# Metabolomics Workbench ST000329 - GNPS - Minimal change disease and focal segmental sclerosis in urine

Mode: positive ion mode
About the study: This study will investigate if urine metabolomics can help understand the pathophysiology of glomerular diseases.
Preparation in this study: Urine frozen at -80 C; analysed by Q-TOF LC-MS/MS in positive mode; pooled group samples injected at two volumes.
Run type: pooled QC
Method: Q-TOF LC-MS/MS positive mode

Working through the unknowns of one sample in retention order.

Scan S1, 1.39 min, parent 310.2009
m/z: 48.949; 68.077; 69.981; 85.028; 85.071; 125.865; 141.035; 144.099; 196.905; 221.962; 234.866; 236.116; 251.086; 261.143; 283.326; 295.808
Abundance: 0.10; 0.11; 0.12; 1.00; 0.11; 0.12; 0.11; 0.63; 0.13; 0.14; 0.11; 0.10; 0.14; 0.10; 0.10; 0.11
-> Composition C17H28NO4+; not identified further. Some main peaks are unassigned, so the spectrum may be mixed.

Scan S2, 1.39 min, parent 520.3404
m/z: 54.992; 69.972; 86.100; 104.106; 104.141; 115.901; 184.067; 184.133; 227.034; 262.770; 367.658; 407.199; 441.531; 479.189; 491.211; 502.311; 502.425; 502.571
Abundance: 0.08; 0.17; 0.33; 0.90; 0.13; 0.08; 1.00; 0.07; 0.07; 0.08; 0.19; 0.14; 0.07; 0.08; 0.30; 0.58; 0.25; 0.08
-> Composition C26H51NO7P+; not identified further. Some main peaks are unassigned, so the spectrum may be mixed.

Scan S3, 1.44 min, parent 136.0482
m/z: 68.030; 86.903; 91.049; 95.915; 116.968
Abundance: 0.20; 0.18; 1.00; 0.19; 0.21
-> Ion formula probably C4H7N3NaO+. Another ion of the same compound would help confirm this. Some main peaks are unassigned, so the spectrum may be mixed.

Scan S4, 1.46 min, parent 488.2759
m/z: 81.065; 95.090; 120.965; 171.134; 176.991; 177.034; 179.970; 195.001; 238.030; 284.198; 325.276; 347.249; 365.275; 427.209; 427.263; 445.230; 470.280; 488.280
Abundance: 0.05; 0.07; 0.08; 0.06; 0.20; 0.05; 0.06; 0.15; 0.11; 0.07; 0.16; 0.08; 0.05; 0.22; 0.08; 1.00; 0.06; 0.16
ion: -; -; -; -; C3H7NaO5P+; -; C3H3NO6P+; C3H9NaO6P+; -; -; -; -; -; -; -; C20H39NaO7P+ (loss of C2H5N); -; -
-> Tentatively the lipid LPE 17:1 (C22H44NO7P, [M+Na]+). Estimated probability 0.58.

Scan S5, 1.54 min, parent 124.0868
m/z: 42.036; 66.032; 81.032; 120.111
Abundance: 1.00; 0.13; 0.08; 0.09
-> Ion formula probably C6H10N3+. Some main peaks are unassigned, so the spectrum may be mixed.

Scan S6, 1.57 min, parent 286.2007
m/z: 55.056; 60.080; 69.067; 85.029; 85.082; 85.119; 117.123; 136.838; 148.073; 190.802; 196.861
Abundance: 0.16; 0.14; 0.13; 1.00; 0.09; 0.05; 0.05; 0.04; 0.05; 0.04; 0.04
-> By mass alone: 85.029 C4H5O2+, 60.080 C3H10N+. Often a marker: 85.029 (the acylcarnitine marker); isomers are possible. Formula candidates: C15H28NO4+, score 0.36. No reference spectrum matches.

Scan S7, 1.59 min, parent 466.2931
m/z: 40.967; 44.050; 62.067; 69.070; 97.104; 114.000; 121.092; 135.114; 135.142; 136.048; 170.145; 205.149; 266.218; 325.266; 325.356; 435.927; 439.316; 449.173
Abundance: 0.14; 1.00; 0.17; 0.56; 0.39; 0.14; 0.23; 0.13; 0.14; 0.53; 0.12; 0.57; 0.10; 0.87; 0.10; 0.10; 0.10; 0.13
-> Tentatively the lipid LPE 17:1 (C22H44NO7P, [M+H]+).

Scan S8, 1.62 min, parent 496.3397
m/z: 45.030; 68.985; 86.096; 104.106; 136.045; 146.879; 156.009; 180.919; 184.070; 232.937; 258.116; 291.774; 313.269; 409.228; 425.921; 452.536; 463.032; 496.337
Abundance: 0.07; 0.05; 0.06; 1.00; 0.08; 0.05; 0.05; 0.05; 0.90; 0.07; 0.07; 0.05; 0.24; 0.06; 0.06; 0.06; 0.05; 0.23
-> Composition C24H51NO7P+; not identified further. This scan alone may not settle the call.

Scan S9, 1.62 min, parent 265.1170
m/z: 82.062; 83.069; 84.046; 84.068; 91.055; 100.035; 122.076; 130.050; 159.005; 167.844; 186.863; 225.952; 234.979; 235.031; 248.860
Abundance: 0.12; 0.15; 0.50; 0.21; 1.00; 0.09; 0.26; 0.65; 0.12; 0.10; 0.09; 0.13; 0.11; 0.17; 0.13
ion: -; -; -; -; C7H7+; -; -; C5H8NO3+; -; -; -; -; -; -; -
-> Tentatively Phenylacetylglutamine, NC(=O)CCC(NC(=O)Cc1ccccc1)C(=O)O or a related isomer (C13H16N2O4, [M+H]+). Class: Carboxylic acids and derivatives. Estimated probability 0.60.
Ranked candidates for C13H16N2O4 [M+H]+: Phenylacetylglutamine, NC(=O)CCC(NC(=O)Cc1ccccc1)C(=O)O: 39%; other: 61%

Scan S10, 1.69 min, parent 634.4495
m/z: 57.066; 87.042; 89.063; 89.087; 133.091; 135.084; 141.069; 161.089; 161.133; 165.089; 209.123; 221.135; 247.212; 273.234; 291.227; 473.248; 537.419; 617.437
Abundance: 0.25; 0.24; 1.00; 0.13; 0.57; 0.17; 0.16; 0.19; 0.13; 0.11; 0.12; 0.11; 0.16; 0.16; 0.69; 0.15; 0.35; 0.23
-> Composition C33H64NO10+; not identified further. This scan alone may not settle the call. Some main peaks are unassigned, so the spectrum may be mixed.

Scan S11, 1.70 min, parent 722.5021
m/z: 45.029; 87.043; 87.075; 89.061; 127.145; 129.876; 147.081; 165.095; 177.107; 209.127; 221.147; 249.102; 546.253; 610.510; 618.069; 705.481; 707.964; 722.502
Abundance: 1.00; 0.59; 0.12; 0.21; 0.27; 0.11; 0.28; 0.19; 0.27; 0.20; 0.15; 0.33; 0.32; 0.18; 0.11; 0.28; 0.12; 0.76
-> Ion formula probably C37H72NO12+. This scan alone may not settle the call. Some main peaks are unassigned, so the spectrum may be mixed.

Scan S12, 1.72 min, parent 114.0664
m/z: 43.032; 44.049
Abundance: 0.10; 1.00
ion: -; C2H6N+ (loss of C2H2N2O)
-> [M+H]+ of C4H7N3O; best candidate, uncertain: Creatinine, CN1CC(=O)NC1=N. Estimated probability 0.62.
Ranked candidates for C4H7N3O [M+H]+: Creatinine, CN1CC(=O)NC1=N: 62%; other: 38%

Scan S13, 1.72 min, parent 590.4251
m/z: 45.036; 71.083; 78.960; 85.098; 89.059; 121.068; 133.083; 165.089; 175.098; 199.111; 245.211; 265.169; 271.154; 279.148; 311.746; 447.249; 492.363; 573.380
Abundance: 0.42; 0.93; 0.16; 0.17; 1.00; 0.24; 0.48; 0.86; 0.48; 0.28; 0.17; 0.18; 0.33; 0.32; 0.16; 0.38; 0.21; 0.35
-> Ion formula probably C31H60NO9+.

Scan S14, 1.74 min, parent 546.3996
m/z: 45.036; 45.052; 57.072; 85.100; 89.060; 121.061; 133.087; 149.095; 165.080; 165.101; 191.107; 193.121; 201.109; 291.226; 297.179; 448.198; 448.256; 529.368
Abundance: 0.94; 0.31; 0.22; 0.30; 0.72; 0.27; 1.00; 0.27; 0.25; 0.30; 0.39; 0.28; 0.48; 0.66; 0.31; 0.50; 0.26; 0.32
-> Composition C29H56NO8+; not identified further. Some main peaks are unassigned, so the spectrum may be mixed.

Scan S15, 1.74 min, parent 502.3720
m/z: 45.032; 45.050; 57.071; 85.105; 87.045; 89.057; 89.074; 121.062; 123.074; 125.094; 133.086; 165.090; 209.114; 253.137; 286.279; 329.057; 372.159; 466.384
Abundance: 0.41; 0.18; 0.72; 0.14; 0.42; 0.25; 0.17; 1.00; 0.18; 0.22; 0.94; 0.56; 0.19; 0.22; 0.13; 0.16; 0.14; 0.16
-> Ion formula probably C27H52NO7+. Some main peaks are unassigned, so the spectrum may be mixed.
